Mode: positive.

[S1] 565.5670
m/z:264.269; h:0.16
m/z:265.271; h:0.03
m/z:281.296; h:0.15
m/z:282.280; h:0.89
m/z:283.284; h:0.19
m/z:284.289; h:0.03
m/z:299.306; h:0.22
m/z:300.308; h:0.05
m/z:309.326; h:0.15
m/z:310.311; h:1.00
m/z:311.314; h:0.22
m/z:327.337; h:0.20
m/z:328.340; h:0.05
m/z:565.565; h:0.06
[M+H]+ of C36H72N2O2; probably N-[2-(hexadecanoylamino)ethyl]octadecanamide, CCCCCCCCCCCCCCCCCC(=O)NCCNC(=O)CCCCCCCCCCCCCCC or a near isomer. (p = 0.73). Retention time: 586 s.
Peaks:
- 565.565 C36H73N2O2+ (precursor)
- 327.337 C20H43N2O+
- 310.311 C20H40NO+
- 309.326 C20H41N2+
- 299.306 C18H39N2O+
- 282.280 C18H36NO+
- 281.296 C18H37N2+
- 264.269 C18H34N+
Candidates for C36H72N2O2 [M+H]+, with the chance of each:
- N-[2-(hexadecanoylamino)ethyl]octadecanamide, CCCCCCCCCCCCCCCCCC(=O)NCCNC(=O)CCCCCCCCCCCCCCC 0.73
- not listed 0.27

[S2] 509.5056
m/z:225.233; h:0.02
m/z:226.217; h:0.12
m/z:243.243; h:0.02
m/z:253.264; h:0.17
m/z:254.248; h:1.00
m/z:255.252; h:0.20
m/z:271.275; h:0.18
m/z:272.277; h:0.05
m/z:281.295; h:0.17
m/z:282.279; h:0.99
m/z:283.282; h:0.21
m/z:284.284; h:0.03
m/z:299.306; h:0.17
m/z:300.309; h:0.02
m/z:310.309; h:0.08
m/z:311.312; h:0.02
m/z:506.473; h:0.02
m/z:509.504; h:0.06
[M+H]+ of C32H64N2O2; a weak lead is N-[2-(tetradecanoylamino)ethyl]hexadecanamide, CCCCCCCCCCCCCCCC(=O)NCCNC(=O)CCCCCCCCCCCCC or something close to it. Likely class: Fatty Acyls. (p = 0.50). Retention time: 568 s.
Peaks:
- 509.504 C32H65N2O2+ (precursor)
- 299.306 C18H39N2O+
- 282.279 C18H36NO+
- 281.295 C18H37N2+
- 271.275 C16H35N2O+
- 254.248 C16H32NO+
- 253.264 C16H33N2+
- 226.217 C14H28NO+
Candidates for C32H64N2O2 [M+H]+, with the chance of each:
- N-[2-(tetradecanoylamino)ethyl]hexadecanamide, CCCCCCCCCCCCCCCC(=O)NCCNC(=O)CCCCCCCCCCCCC 0.50
- not listed 0.50

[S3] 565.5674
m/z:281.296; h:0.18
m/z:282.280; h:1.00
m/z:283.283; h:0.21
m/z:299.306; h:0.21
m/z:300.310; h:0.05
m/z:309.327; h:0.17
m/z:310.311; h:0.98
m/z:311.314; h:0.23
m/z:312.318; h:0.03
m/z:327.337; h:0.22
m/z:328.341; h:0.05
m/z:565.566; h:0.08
[M+H]+ of C36H72N2O2; probably N-[2-(hexadecanoylamino)ethyl]octadecanamide, CCCCCCCCCCCCCCCCCC(=O)NCCNC(=O)CCCCCCCCCCCCCCC or a near isomer. Likely class: Fatty Acyls. (p = 0.73). Retention time: 591 s.
Peaks:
- 565.566 C36H73N2O2+ (precursor)
- 327.337 C20H43N2O+
- 310.311 C20H40NO+
- 309.327 C20H41N2+
- 299.306 C18H39N2O+
- 282.280 C18H36NO+
- 281.296 C18H37N2+
Candidates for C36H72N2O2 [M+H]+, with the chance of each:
- N-[2-(hexadecanoylamino)ethyl]octadecanamide, CCCCCCCCCCCCCCCCCC(=O)NCCNC(=O)CCCCCCCCCCCCCCC 0.73
- not listed 0.27

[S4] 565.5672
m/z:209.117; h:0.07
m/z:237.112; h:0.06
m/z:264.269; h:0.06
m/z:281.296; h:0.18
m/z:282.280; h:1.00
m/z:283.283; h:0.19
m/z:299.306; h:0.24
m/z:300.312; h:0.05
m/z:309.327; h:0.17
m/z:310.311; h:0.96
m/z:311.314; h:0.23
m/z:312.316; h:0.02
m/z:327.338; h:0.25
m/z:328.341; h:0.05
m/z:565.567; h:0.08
[M+H]+ of C36H72N2O2; probably N-[2-(hexadecanoylamino)ethyl]octadecanamide, CCCCCCCCCCCCCCCCCC(=O)NCCNC(=O)CCCCCCCCCCCCCCC or a near isomer. (p = 0.73). Retention time: 587 s.
Peaks:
- 565.567 C36H73N2O2+ (precursor)
- 327.338 C20H43N2O+
- 310.311 C20H40NO+
- 309.327 C20H41N2+
- 299.306 C18H39N2O+
- 282.280 C18H36NO+
- 281.296 C18H37N2+
- 264.269 C18H34N+
Candidates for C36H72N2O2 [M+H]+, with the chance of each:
- N-[2-(hexadecanoylamino)ethyl]octadecanamide, CCCCCCCCCCCCCCCCCC(=O)NCCNC(=O)CCCCCCCCCCCCCCC 0.73
- not listed 0.27

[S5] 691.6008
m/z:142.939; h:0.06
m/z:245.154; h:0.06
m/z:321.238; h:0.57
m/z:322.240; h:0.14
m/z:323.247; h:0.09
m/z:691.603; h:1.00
Tentative composition C45H80NaO3+. This scan alone may not settle the call. Retention time: 598 s.

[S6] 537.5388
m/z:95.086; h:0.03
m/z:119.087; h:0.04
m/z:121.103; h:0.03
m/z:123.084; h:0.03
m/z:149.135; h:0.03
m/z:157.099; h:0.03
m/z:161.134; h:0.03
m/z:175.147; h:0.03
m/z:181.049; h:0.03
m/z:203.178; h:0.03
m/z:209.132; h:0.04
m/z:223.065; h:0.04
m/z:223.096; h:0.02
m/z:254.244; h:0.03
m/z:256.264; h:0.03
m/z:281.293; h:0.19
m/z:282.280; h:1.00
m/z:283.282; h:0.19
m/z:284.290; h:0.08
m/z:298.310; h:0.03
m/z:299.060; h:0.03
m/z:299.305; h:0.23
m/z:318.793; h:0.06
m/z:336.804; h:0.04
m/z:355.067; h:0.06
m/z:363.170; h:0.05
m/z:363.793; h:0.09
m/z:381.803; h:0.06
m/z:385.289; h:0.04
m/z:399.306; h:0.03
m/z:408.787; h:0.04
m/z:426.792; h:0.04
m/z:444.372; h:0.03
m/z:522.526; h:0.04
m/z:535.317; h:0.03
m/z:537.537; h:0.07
[M+H]+ of C34H68N2O2; a weak lead is N-[2-(hexadecanoylamino)ethyl]hexadecanamide, CCCCCCCCCCCCCCCC(=O)NCCNC(=O)CCCCCCCCCCCCCCC or something close to it. Likely class: Fatty Acyls. (p = 0.51). Retention time: 592 s.
Peaks:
- 537.537 C34H69N2O2+ (precursor)
- 299.305 C18H39N2O+
- 282.280 C18H36NO+
Candidates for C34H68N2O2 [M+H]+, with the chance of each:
- N-[2-(hexadecanoylamino)ethyl]hexadecanamide, CCCCCCCCCCCCCCCC(=O)NCCNC(=O)CCCCCCCCCCCCCCC 0.43
- not listed 0.57

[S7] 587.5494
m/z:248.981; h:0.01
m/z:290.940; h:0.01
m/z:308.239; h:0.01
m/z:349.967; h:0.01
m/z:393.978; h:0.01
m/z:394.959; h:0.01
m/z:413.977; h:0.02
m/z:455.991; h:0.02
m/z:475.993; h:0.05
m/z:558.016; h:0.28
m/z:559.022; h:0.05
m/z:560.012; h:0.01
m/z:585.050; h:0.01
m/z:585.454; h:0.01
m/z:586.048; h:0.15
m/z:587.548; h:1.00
The ion is C36H72N2NaO2+. Another ion of the same compound would help confirm this. Retention time: 592 s.
